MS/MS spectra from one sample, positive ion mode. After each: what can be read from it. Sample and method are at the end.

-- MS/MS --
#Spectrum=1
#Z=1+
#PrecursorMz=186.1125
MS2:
(87.0446,954) "C4H7O2+"
(88.0479,51)
(100.0761,44) "C5H10NO+"
(101.0601,999) "C5H9O2+"
(102.0634,62)
(121.9663,190)
(123.9645,82)
(123.9819,69)
(146.9977,118)
(162.9926,89)
(165.0083,318)
(186.1124,499) "C9H16NO3+ precursor"
Annotation: Best ion formula, uncertain: C9H16NO3+. This ion alone may not settle the call. Eluted at 6.4 min.

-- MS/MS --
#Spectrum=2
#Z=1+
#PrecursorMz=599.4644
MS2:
(81.0712,6)
(95.0868,7) "C7H11+"
(109.1029,6)
(317.2141,22)
(318.2149,6)
(319.2242,78) "C18H32NaO3+"
(320.2334,16)
(509.4248,5)
(599.4639,999) "C36H64NaO5+ precursor"
Annotation: Likely formula C36H64O5 ([M+Na]+, ion C36H64NaO5+). A better scan would help confirm this. Eluted at 6.4 min.

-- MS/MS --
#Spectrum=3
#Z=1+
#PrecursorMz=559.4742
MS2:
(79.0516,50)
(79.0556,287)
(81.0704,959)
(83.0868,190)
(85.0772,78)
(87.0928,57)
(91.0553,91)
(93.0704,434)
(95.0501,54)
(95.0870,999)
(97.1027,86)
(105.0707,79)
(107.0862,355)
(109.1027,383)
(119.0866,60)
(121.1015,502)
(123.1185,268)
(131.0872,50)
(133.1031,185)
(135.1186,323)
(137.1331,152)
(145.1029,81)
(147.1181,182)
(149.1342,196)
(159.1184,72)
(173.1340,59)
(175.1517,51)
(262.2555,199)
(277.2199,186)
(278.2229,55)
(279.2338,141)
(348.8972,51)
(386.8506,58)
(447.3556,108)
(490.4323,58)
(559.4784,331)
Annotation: Best ion formula, uncertain: C36H63O4+. A better scan would help confirm this. Eluted at 6.5 min.

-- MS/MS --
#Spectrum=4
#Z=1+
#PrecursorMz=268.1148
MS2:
(87.0446,546) "C4H7O2+"
(98.9846,126)
(101.0602,535) "C5H9O2+"
(102.0646,53)
(103.0763,50) "C5H11O2+"
(165.0107,53)
(172.0968,746) "C8H14NO3+"
(173.1031,74)
(186.1124,999) "C9H16NO3+"
(186.2214,186)
(187.1159,101)
Annotation: Likely formula C11H19NO5 ([M+Na]+, ion C11H19NNaO5+). This ion alone may not settle the call. Eluted at 6.5 min.

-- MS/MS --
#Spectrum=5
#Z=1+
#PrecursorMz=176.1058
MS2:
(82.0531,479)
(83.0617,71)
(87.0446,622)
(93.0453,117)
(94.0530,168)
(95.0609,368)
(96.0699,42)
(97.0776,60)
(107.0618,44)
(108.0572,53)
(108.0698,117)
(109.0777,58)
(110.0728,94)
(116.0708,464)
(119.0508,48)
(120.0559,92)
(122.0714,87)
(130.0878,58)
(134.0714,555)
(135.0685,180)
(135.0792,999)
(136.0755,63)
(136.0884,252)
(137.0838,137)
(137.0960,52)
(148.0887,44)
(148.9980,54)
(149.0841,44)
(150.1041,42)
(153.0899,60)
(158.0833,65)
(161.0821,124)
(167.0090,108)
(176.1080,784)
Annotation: Best ion formula, uncertain: C11H14NO+. Eluted at 6.5 min.

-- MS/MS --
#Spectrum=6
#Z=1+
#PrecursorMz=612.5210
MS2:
(81.0704,111) "C6H9+"
(93.0703,75) "C7H9+"
(95.0860,137) "C7H11+"
(99.0448,45) "C5H7O2+"
(99.0809,229) "C6H11O+"
(107.0871,42)
(109.1015,93) "C8H13+"
(119.0859,54) "C9H11+"
(121.1013,44) "C9H13+"
(133.1014,70) "C10H13+"
(135.1171,67) "C10H15+"
(137.0961,76) "C9H13O+"
(149.1326,66) "C11H17+"
(151.1117,553) "C10H15O+"
(152.1172,57)
(155.1065,88) "C9H15O2+"
(159.1170,53) "C12H15+"
(167.1454,59)
(175.1478,44) "C13H19+"
(177.1274,125) "C12H17O+"
(195.1379,287) "C12H19O2+"
(257.2264,98) "C19H29+"
(275.2012,113) "C18H27O2+"
(277.2165,118) "C18H29O2+"
(293.2108,999)
(294.2143,217)
(295.2262,120)
(447.3458,41)
Annotation: Best ion formula, uncertain: C36H70NO6+. This ion alone may not settle the call. Eluted at 6.5 min.

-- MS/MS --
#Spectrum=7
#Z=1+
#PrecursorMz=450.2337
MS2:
(111.0445,139) "C6H7O2+"
(155.0702,862) "C8H11O3+"
(156.0758,84)
(173.0809,220) "C8H13O4+"
(217.1103,167) "C13H15NO2+•"
(389.1790,94)
(433.2065,999) "C20H33O10+"
(434.2109,282)
(435.2168,54)
Annotation: Likely 1,4,7,14,17,20-hexaoxacyclohexacosane-8,13,21,26-tetrone, O=C1CCCCC(=O)OCCOCCOC(=O)CCCCC(=O)OCCOCCO1 (C20H32O10, [M+NH4]+). Eluted at 6.5 min.
Possible structures for C20H32O10 [M+NH4]+ (probability): 1,4,7,14,17,20-hexaoxacyclohexacosane-8,13,21,26-tetrone, O=C1CCCCC(=O)OCCOCCOC(=O)CCCCC(=O)OCCOCCO1, p=73%; none of these, p=27%

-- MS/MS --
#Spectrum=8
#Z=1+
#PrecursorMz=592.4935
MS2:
(79.0548,60) "C6H7+"
(81.0704,112) "C6H9+"
(93.0703,121) "C7H9+"
(95.0495,47) "C6H7O+"
(95.0859,107) "C7H11+"
(99.0808,49) "C6H11O+"
(107.0858,68) "C8H11+"
(109.1014,76) "C8H13+"
(119.0856,45) "C9H11+"
(121.1013,117) "C9H13+"
(133.1012,61) "C10H13+"
(135.1168,80) "C10H15+"
(137.0960,88) "C9H13O+"
(139.1116,48) "C9H15O+"
(147.1167,50) "C11H15+"
(149.1324,61) "C11H17+"
(151.1116,80) "C10H15O+"
(221.1535,48) "C14H21O2+"
(277.2159,823) "C18H29O2+"
(278.2193,194)
(295.2265,999) "C18H31O3+"
(296.2298,222)
Annotation: Likely formula C36H62O5 ([M+NH4]+, ion C36H66NO5+). Eluted at 6.5 min.

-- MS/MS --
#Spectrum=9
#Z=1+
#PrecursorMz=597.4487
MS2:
(257.2268,6) "C19H29+"
(277.2169,6) "C18H29O2+"
(295.2259,5) "C16H32NaO3+"
(317.2085,128) "C18H30NaO3+"
(318.2120,32)
(507.4149,7)
(597.4489,999) "C36H62NaO5+ precursor"
Annotation: Best ion formula, uncertain: C36H62NaO5+. Eluted at 6.5 min.

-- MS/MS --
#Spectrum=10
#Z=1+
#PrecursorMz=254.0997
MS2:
(87.0446,546) "C4H7O2+"
(172.0968,999) "C8H14NO3+"
(173.1004,104)
(186.1125,69) "C9H16NO3+"
(194.0790,57) "C8H13NNaO3+"
(254.0996,130) "C10H17NNaO5+ precursor"
Annotation: Tentatively 2-[acetyl(2-acetyloxyethyl)amino]ethyl acetate, CC(=O)OCCN(CCOC(C)=O)C(C)=O (C10H17NO5, [M+Na]+). Likely class: Carboxylic acids and derivatives. Eluted at 6.5 min.
Possible structures for C10H17NO5 [M+Na]+ (probability): 2-[acetyl(2-acetyloxyethyl)amino]ethyl acetate, CC(=O)OCCN(CCOC(C)=O)C(C)=O, p=65%; none of these, p=35%

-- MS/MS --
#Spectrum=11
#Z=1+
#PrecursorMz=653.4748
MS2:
(81.0711,16) "C6H9+"
(83.0866,17) "C6H11+"
(95.0868,14)
(317.2084,296) "C18H30NaO3+"
(318.2115,55)
(337.2799,27)
(373.2346,98) "C21H34NaO4+"
(653.4746,999) "C39H66NaO6+ precursor"
Annotation: Best ion formula, uncertain: C39H66NaO6+. Eluted at 6.5 min.

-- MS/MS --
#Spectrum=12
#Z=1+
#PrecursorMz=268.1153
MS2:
(87.0446,494) "C4H7O2+"
(90.9780,67)
(98.9847,101)
(101.0601,624) "C5H9O2+"
(172.0968,744) "C8H14NO3+"
(173.1027,57)
(186.1125,999) "C9H16NO3+"
(186.2244,179)
(187.1161,92)
(194.0805,40)
(208.0975,53) "C11H14NO3+"
Annotation: Likely formula C11H19NO5 ([M+Na]+, ion C11H19NNaO5+). Likely class: Carboxylic acids and derivatives. This ion alone may not settle the call. Eluted at 6.6 min.

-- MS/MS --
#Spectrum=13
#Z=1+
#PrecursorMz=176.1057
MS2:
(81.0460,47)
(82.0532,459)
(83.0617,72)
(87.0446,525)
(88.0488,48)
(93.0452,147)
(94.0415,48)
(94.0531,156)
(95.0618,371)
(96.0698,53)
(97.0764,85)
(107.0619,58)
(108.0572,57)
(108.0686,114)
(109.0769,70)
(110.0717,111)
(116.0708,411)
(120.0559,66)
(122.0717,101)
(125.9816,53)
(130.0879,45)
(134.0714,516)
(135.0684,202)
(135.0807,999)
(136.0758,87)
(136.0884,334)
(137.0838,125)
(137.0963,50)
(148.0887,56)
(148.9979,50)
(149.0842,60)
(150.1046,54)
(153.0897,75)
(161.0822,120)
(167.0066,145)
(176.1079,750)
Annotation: Fragments with one fitting formula: 137.0963 C9H13O+, 136.0758 C8H10NO+, 135.0807 C9H11O+, 134.0714 C7H8N3+, 122.0717 C6H8N3+, 120.0559 C6H6N3+, 110.0717 C5H8N3+, 109.0769 C6H9N2+. Formula: undetermined. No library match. Eluted at 6.6 min.

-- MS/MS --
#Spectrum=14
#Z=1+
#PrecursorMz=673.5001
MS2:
(89.0611,17)
(94.0798,16)
(335.2194,202) "C18H32NaO4+"
(377.3207,18)
(391.2521,112)
(585.3849,37)
(673.5002,999) "C39H70NaO7+ precursor"
Annotation: Best ion formula, uncertain: C39H70NaO7+. A better scan would help confirm this. Eluted at 6.6 min.

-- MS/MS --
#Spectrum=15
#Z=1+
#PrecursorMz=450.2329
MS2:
(83.0503,44) "C5H7O+"
(111.0444,134) "C6H7O2+"
(129.0556,43) "C6H9O3+"
(155.0702,999) "C8H11O3+"
(156.0738,92)
(173.0809,242) "C8H13O4+"
(217.1105,193) "C13H15NO2+•"
(389.1798,110)
(433.2068,709) "C20H33O10+"
(434.2114,226)
Annotation: Likely 1,4,7,14,17,20-hexaoxacyclohexacosane-8,13,21,26-tetrone, O=C1CCCCC(=O)OCCOCCOC(=O)CCCCC(=O)OCCOCCO1 (C20H32O10, [M+NH4]+). Eluted at 6.6 min.
Possible structures for C20H32O10 [M+NH4]+ (probability): 1,4,7,14,17,20-hexaoxacyclohexacosane-8,13,21,26-tetrone, O=C1CCCCC(=O)OCCOCCOC(=O)CCCCC(=O)OCCOCCO1, p=74%; none of these, p=26%

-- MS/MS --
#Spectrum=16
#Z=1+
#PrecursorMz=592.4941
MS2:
(79.0548,122) "C6H7+"
(81.0705,253) "C6H9+"
(83.0870,63)
(91.0547,121) "C7H7+"
(93.0704,316) "C7H9+"
(95.0496,146) "C6H7O+"
(95.0860,254) "C7H11+"
(105.0703,173) "C8H9+"
(107.0497,69) "C7H7O+"
(107.0858,169) "C8H11+"
(109.1016,125) "C8H13+"
(119.0856,214) "C9H11+"
(121.1013,227) "C9H13+"
(131.0873,102)
(133.1012,216) "C10H13+"
(135.0805,177) "C9H11O+"
(135.1167,82) "C10H15+"
(139.1135,139)
(145.1011,106) "C11H13+"
(147.1168,124) "C11H15+"
(149.0981,70)
(149.1328,69) "C11H17+"
(159.1171,81) "C12H15+"
(203.1279,141) "C10H19O4+"
(237.1484,238) "C14H21O3+"
(257.1900,78) "C18H25O+"
(275.2003,999) "C18H27O2+"
(276.2039,222)
(277.2159,372) "C18H29O2+"
(278.2190,96)
(279.2320,101) "C18H31O2+"
(293.2107,819)
(294.2142,182)
(295.2263,494)
(296.2352,127)
(337.1741,83)
Annotation: Likely formula C36H62O5 ([M+NH4]+, ion C36H66NO5+). A better scan would help confirm this. Eluted at 6.6 min.

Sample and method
Source: Zea mays
MS platform: Q-Exactive
Study design: Untargeted LC-MS/MS metabolomics of maize plants, with healthy and infected groups and a set of tissue-type samples. The design appears to compare healthy with infected plants.
Method: Q-Exactive LC-MS/MS
Project: 3D-Maize I
Tags: Maize, Metabolomics, LC-MS/MS
